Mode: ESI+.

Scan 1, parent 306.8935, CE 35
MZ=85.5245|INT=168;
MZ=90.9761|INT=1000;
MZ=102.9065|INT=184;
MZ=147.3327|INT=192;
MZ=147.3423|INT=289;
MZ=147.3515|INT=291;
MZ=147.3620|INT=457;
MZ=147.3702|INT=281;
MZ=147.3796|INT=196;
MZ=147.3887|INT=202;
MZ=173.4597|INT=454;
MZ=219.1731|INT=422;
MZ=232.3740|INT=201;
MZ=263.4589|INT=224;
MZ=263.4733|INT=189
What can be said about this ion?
Reads as inorganic or metal-containing ion. A better scan would help confirm this. Confidence 0.78. Observed at 533 s.

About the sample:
Source: Homo sapiens
MS platform: Obitrap ID-X Tribrid
Decomposition stage: Fresh
Material: tibial bone
Clinical group: deceased body donor
Time: 2-10 days (fresh, pre-placement)
Method: HILIC, positive ESI, metabolomics
Data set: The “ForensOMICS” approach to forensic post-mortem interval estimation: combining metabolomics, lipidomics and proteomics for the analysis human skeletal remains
